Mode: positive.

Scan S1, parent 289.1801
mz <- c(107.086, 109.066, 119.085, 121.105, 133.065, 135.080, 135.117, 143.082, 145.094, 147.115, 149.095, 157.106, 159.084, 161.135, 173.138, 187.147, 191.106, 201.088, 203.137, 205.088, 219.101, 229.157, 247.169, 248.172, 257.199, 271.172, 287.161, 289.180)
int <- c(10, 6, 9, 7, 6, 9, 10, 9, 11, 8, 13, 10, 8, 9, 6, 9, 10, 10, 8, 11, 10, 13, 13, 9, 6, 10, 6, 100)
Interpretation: Composition C18H25O3+; not identified further. Retention time: 6.1 min.

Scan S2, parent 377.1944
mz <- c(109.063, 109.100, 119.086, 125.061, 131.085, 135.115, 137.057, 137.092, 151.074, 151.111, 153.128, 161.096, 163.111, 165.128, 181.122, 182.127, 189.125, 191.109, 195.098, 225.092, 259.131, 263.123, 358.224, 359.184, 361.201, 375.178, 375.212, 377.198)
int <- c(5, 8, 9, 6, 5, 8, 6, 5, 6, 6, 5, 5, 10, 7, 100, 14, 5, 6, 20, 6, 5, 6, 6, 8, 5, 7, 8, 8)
ion <- c("C5H10NaO+", NA, "C9H11+", NA, "C10H11+", NA, "C6H10NaO2+", NA, "C9H11O2+", "C10H15O+", "C10H17O+", "C11H13O+", NA, "C11H17O+", "C11H17O2+", NA, "C11H18NaO+", NA, "C9H16NaO3+", NA, "C14H20NaO3+", "C13H20NaO4+", NA, "C19H28NaO5+", NA, NA, NA, "precursor")
Interpretation: Ion formula probably C19H30NaO6+. This ion alone may not settle the call. Estimated probability 0.64. Retention time: 3.3 min.

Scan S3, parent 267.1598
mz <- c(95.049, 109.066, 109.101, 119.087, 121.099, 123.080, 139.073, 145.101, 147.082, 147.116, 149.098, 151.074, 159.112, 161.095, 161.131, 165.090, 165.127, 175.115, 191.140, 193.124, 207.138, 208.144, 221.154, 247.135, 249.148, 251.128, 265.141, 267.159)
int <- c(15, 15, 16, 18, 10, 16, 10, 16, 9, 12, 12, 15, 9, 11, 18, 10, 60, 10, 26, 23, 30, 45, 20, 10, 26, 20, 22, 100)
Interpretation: Likely formula C15H22O4 ([M+H]+, ion C15H23O4+). Retention time: 2.9 min.

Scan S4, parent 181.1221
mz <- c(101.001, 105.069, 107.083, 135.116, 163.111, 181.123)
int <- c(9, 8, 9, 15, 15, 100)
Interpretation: Likely formula C11H16O2 ([M+H]+, ion C11H17O2+). Retention time: 5.0 min.

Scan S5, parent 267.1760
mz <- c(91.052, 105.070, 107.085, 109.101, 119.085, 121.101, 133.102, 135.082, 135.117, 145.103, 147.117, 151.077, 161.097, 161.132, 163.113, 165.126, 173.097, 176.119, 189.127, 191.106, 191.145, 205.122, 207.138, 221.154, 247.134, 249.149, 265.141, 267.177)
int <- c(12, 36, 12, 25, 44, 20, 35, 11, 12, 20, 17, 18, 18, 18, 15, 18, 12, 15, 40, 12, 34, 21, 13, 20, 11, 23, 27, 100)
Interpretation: Precursor loses C6H6 to 189.127. Small ions: 161.132 C12H17+, 147.117 C11H15+, 135.117 C10H15+, 133.102 C10H13+, 119.085 C9H11+, 109.101 C8H13+, 107.085 C8H11+, 105.070 C8H9+. Candidate ion formulas, none certain: C19H23O+ (score 0.38, explains 57%). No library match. Retention time: 3.2 min.

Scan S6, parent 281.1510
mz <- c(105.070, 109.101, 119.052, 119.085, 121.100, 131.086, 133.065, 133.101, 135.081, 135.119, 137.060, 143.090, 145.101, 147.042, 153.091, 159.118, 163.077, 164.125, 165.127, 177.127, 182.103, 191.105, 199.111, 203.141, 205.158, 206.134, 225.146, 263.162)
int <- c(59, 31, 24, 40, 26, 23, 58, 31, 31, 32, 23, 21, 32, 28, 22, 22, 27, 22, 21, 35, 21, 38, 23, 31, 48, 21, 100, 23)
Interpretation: Small ions: 133.101 C10H13+, 131.086 C10H11+, 119.085 C9H11+, 109.101 C8H13+, 105.070 C8H9+. No formula scored well. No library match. Retention time: 2.8 min.

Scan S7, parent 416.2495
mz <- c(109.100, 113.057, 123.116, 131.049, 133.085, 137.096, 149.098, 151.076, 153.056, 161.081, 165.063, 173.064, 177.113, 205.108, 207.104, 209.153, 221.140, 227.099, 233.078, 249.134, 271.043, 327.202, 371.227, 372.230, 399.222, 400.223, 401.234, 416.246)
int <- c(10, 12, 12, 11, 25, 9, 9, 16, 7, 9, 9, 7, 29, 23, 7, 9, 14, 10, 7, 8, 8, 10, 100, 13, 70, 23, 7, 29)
ion <- c(NA, NA, "C9H15+", "C9H7O+", "C6H13O3+", "C9H13O+", NA, "C9H11O2+", NA, "C7H13O4+", NA, NA, "C8H17O4+", "C9H17O5+", NA, "C13H21O2+", "C13H19NO2+•", NA, NA, NA, NA, "C14H31O8+", "C16H35O9+", NA, "C17H35O10+", NA, NA, "precursor")
Interpretation: Likely formula C17H34O10 ([M+NH4]+, ion C17H38NO10+). Estimated probability 0.74. Retention time: 2.7 min.
Structure candidates for C17H34O10 [M+NH4]+, most likely first: O=COCCOCCOCCOCCOCCOCCOCCOCCO (in silico): 19%; other: 81%

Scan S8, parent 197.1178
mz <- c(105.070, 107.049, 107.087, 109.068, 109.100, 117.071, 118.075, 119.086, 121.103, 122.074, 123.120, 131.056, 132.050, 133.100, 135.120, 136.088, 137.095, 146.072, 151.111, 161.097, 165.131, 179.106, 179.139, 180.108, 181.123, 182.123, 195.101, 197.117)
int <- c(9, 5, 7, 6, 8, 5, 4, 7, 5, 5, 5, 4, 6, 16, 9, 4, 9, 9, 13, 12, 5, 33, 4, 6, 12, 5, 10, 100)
ion <- c("C8H9+", "C7H7O+", "C8H11+", NA, NA, NA, NA, "C9H11+", NA, "C8H10O+•", NA, NA, NA, "C10H13+", NA, "C9H12O+•", NA, "C10H10O+•", "C10H15O+", "C11H13O+", NA, "C11H15O2+", NA, NA, NA, NA, NA, "precursor")
Interpretation: [M+H]+ of C11H16O3; best candidate, uncertain: Loliolide, CC1(C)CC(O)CC2(C)OC(=O)C=C12. Estimated probability 0.61. Retention time: 3.8 min.
Structure candidates for C11H16O3 [M+H]+, most likely first: Loliolide, CC1(C)CC(O)CC2(C)OC(=O)C=C12: 61%; 4-hydroxy-4,8,8-trimethyl-9-oxabicyclo[4.2.1]non-1-en-3-one, CC1(C)CC2CC(C)(O)C(=O)C=C1O2: 10%; CC1(C)CC2=CC(=O)OC2C(C)(O)C1: 5%; CC1(C)CC(O)CC2(C)OC1=CC2=O: 4%; other: 20%

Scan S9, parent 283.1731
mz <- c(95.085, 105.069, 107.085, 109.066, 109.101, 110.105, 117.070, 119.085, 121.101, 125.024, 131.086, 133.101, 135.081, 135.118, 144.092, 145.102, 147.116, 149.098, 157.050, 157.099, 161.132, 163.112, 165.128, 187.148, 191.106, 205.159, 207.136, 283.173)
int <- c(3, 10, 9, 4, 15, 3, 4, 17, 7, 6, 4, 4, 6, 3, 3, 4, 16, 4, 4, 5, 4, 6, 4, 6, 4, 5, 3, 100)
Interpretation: Candidate ion formulas, none certain: C16H27O2S+ (score 0.70, explains 79%). If C16H27O2S+: fragment formulas: 207.136 C13H19O2+, 205.159 C14H21O+, 191.106 C12H15O2+, 187.148 C14H19+, 165.128 C11H17O+, 161.132 C12H17+, 147.116 C11H15+, 135.118 C10H15+, 133.101 C10H13+, 131.086 C10H11+, 119.085 C9H11+, 117.070 C9H9+, 109.101 C8H13+, 109.066 C7H9O+, 107.085 C8H11+, 105.069 C8H9+, 95.085 C7H11+. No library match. Retention time: 2.9 min.

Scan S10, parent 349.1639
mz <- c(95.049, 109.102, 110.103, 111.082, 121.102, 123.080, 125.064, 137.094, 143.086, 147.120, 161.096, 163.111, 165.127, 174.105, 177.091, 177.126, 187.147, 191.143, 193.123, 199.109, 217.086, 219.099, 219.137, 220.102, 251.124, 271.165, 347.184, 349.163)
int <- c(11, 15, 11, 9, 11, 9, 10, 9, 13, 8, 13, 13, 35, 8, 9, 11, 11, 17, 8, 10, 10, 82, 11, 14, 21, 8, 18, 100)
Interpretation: Small ions: 143.086 C11H11+. No formula scored well. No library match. Retention time: 3.0 min.

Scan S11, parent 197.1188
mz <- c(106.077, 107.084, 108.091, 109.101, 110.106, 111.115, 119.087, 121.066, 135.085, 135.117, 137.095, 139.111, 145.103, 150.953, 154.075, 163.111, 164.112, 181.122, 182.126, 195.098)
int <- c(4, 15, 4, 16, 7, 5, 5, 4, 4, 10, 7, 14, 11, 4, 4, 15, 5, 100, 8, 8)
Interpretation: Ion formula probably C11H17O3+. This ion alone may not settle the call. Retention time: 3.4 min.

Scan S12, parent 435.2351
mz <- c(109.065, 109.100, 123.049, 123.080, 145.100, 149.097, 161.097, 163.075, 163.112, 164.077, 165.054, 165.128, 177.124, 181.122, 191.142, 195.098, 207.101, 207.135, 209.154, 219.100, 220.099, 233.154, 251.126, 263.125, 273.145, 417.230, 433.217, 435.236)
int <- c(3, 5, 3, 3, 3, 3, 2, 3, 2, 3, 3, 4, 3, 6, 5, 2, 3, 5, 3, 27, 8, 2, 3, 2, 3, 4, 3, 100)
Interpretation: Small ions: 165.128 C11H17O+, 149.097 C10H13O+, 109.065 C7H9O+. No formula scored well. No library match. Retention time: 3.3 min.

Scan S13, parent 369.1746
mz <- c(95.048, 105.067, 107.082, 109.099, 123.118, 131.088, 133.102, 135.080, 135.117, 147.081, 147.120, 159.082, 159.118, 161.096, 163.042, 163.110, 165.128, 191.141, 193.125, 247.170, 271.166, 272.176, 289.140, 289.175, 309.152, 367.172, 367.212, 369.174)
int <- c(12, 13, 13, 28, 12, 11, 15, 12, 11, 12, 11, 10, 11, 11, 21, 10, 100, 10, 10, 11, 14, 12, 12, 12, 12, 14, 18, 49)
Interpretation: Precursor loses C2H4O2 to 309.152. Small ions: 165.128 C11H17O+, 159.118 C12H15+, 135.117 C10H15+, 133.102 C10H13+. No formula scored well. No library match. Retention time: 3.1 min.

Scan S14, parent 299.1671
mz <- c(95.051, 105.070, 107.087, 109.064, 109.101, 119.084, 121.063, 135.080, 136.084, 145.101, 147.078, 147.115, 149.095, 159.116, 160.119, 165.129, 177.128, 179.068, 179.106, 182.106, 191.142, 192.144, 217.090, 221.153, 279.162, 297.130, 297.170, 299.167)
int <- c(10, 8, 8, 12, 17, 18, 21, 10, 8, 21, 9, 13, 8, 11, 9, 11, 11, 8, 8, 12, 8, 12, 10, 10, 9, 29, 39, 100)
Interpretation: Small ions: 109.101 C8H13+, 105.070 C8H9+. No formula scored well. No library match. Retention time: 2.8 min.

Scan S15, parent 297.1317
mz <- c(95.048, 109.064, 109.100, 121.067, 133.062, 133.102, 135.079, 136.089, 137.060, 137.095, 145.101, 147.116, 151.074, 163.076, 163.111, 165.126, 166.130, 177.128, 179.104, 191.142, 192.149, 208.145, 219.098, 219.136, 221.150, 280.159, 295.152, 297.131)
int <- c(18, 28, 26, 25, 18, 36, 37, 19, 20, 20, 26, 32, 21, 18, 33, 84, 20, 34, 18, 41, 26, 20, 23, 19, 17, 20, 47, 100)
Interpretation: Precursor loses C6H10O4 to 151.074. Small ions: 147.116 C11H15+, 133.102 C10H13+. No formula scored well. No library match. Retention time: 2.8 min.

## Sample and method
Organism: Cyanobacteria
MS platform: maXis
Dataset: Cyanobacteria Plate 32 33 34
MassIVE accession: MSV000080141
